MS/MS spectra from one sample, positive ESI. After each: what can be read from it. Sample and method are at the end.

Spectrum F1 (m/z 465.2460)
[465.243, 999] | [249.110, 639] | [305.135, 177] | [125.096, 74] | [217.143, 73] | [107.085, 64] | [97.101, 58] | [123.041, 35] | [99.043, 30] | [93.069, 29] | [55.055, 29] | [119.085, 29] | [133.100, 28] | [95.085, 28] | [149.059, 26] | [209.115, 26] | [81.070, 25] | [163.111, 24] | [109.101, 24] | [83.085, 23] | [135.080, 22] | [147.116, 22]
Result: Ion C23H38NaO8+, likely [M+Na]+ of C23H38O8; structure open. Confidence 0.83. RT 4.9 min.

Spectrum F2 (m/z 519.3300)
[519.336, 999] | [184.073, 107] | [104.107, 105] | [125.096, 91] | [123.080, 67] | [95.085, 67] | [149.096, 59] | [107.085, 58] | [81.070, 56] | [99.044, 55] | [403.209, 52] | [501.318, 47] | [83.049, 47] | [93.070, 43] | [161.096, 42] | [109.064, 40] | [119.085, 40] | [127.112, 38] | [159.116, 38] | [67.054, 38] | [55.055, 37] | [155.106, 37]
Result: By mass alone: 125.096 C8H13O+, 123.080 C8H11O+, 104.107 C5H14NO+. Often a marker: 104.107 (choline); isomers are possible. RT 5.0 min.

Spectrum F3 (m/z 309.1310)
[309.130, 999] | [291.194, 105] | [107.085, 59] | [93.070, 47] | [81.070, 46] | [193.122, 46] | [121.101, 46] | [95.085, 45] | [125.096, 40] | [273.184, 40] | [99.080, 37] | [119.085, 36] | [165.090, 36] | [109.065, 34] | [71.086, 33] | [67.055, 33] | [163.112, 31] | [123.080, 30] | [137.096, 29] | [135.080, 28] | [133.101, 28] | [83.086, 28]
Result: Ion formula probably C14H22NaO6+. Confidence 0.56. RT 4.9 min.

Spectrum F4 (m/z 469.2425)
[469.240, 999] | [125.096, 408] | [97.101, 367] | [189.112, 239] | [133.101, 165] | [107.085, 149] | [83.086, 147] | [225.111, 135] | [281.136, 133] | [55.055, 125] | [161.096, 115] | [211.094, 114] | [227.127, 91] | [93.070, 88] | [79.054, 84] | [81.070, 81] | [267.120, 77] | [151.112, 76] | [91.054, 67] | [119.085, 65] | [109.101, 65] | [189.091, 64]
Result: By mass alone: 133.101 C10H13+, 125.096 C8H13O+, 97.101 C7H13+. RT 4.8 min.

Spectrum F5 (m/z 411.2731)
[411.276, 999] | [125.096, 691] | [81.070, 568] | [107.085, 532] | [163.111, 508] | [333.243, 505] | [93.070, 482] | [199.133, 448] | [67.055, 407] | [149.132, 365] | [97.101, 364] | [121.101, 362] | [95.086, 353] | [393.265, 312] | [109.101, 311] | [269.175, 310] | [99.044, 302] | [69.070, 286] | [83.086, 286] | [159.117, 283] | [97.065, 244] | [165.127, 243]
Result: Ion C23H39O6+, likely [M+H]+ of C23H38O6; structure open. Confidence 0.75. RT 5.1 min.

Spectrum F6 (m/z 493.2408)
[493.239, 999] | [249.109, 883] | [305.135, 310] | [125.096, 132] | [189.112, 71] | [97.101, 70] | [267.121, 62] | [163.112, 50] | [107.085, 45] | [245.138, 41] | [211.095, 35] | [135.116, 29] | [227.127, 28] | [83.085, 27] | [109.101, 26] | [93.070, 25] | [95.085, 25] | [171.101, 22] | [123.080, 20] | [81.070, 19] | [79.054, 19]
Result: Ion C24H38NaO9+, likely [M+Na]+ of C24H38O9; structure open. Confidence 0.85. RT 5.0 min.

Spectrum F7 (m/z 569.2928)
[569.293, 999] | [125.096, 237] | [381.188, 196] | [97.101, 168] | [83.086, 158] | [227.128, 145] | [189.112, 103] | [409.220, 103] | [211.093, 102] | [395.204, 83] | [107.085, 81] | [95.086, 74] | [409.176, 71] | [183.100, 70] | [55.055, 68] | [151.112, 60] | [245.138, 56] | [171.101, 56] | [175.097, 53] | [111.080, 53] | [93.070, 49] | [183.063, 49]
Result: Ion formula probably C27H46NaO11+. Confidence 0.64. RT 5.1 min.

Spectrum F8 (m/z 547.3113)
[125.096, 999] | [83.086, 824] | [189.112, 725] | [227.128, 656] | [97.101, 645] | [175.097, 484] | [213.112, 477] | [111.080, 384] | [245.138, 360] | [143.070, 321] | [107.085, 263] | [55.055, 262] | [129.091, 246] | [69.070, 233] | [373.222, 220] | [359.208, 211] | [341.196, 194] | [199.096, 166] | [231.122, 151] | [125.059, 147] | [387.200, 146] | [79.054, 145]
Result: Ion formula probably C27H47O11+. RT 5.1 min.

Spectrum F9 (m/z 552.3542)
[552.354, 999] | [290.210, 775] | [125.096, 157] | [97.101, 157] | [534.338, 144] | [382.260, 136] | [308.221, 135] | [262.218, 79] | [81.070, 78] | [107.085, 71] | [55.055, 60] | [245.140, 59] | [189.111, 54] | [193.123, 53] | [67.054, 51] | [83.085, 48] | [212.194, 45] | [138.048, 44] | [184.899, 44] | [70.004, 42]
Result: Ion formula probably C30H50NO8+. This scan alone may not settle the call. Confidence 0.50. RT 4.9 min.

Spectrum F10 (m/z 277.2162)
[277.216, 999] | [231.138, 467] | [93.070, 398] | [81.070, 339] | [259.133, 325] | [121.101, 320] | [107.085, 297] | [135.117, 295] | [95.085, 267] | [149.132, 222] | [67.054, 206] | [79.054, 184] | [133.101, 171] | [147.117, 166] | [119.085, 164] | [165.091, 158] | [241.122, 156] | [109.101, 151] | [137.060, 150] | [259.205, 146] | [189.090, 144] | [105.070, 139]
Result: Mass differences fit H2O to 259.205. The ion is C18H29O2+. Confidence 1.00. RT 5.0 min.

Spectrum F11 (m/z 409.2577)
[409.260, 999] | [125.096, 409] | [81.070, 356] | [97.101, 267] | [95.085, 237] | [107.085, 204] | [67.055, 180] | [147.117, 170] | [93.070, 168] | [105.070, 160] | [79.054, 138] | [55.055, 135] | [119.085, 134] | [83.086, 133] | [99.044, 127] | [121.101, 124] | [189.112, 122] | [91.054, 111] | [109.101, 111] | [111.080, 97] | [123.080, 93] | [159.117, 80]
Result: By mass alone: 125.096 C8H13O+, 97.101 C7H13+, 81.070 C6H9+. RT 5.1 min.

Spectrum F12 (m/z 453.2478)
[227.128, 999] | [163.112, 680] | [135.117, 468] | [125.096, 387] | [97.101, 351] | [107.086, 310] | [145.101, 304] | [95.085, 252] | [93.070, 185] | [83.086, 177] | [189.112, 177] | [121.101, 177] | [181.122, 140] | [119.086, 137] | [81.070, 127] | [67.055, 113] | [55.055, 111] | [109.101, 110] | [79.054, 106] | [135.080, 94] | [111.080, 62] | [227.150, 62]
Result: Ion formula probably C24H37O8+. This ion alone may not settle the call. Confidence 0.89. RT 5.1 min.

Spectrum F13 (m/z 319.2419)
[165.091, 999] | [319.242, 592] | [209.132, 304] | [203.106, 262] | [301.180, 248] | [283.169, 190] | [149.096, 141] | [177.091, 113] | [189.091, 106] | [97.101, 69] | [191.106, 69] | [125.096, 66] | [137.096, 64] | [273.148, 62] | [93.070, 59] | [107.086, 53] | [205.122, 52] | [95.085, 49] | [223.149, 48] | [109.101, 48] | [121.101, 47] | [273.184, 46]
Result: Ion formula probably C24H31+. This ion alone may not settle the call. Much of the strong signal is not assigned to this ion. RT 5.0 min.

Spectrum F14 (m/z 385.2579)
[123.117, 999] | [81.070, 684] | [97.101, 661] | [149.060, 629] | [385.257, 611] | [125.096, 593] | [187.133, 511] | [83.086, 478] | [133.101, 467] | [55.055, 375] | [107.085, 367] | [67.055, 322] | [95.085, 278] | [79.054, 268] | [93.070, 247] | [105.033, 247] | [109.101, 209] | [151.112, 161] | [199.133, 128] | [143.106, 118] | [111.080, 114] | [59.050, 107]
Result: Ion formula probably C21H37O6+. Confidence 0.81. RT 4.9 min.

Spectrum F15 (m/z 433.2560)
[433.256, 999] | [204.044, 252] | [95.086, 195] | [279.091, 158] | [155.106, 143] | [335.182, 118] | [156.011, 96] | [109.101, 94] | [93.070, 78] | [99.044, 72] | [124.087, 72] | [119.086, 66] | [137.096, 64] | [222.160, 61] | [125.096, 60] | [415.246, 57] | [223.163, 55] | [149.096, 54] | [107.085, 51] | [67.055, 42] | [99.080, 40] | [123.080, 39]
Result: Mass differences fit H2O to 415.246. Ion formula probably C23H38NaO6+. This ion alone may not settle the call. Confidence 0.64. RT 4.9 min.

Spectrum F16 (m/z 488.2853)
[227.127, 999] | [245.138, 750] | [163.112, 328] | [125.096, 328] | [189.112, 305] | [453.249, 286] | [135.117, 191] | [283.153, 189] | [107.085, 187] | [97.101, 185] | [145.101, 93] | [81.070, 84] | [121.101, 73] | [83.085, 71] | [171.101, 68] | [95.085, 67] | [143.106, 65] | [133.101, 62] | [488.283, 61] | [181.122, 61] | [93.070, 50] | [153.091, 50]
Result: Mass differences fit H2O + NH3 to 453.249. Ion formula probably C24H42NO9+. This ion alone may not settle the call. Confidence 0.63. RT 5.0 min.

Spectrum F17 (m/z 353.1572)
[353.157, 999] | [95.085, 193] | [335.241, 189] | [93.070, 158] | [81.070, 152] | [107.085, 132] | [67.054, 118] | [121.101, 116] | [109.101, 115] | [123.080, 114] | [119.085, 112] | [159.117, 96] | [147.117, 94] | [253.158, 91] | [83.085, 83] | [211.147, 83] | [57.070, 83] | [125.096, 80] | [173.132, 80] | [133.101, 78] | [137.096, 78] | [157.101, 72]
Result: Ion C16H26NaO7+, likely [M+Na]+ of C16H26O7; structure open. Confidence 0.71. RT 4.9 min.

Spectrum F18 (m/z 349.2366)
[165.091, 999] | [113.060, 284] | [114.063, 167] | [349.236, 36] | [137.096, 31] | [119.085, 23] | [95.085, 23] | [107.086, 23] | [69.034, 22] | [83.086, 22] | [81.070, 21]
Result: Tentatively 7'-Carboxy-alpha-chromanol, Cc1c(C)c2c(c(C)c1O)CCC(C)(CCCC(C)CCC(=O)O)O2 (C21H32O4, [M+H]+). Confidence 0.67. RT 4.9 min.
Candidates for C21H32O4 [M+H]+, with the chance of each: 7'-Carboxy-alpha-chromanol, Cc1c(C)c2c(c(C)c1O)CCC(C)(CCCC(C)CCC(=O)O)O2 67% | other 33%

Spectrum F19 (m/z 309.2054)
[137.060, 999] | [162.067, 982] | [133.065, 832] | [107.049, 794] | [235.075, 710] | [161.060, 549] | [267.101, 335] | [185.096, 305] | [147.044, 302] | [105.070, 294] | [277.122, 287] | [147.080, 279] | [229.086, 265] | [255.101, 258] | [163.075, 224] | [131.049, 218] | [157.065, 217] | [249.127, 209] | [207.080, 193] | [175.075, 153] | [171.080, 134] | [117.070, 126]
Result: Ion formula probably C18H29O4+. Confidence 0.79. RT 5.1 min.

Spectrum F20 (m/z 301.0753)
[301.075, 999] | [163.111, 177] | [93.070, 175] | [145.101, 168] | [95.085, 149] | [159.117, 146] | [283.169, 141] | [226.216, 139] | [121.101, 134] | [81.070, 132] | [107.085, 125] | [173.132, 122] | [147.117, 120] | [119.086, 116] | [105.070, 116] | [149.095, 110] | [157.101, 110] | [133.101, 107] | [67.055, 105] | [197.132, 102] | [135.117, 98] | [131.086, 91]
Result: Ion formula probably C18H15NaOP+. This ion alone may not settle the call. RT 4.8 min.

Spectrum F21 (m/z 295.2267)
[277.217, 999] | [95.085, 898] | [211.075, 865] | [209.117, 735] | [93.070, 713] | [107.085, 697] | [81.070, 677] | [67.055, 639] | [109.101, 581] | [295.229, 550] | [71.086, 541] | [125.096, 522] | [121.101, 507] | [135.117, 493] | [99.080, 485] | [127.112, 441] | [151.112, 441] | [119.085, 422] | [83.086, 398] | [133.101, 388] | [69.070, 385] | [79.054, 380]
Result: Mass differences fit H2O to 277.217. By mass alone: 107.085 C8H11+, 95.085 C7H11+, 93.070 C7H9+. RT 5.0 min.

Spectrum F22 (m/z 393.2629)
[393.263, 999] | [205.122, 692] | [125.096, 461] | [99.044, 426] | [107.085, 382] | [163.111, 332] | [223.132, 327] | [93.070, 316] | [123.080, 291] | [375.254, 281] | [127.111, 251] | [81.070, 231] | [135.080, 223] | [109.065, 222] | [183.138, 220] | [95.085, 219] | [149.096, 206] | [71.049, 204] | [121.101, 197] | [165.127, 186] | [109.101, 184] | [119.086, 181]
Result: The ion is C23H37O5+. This scan alone may not settle the call. Confidence 0.96. RT 5.1 min.

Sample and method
Source given for the study: environmental samples
MS platform: Q Exactive
Preparation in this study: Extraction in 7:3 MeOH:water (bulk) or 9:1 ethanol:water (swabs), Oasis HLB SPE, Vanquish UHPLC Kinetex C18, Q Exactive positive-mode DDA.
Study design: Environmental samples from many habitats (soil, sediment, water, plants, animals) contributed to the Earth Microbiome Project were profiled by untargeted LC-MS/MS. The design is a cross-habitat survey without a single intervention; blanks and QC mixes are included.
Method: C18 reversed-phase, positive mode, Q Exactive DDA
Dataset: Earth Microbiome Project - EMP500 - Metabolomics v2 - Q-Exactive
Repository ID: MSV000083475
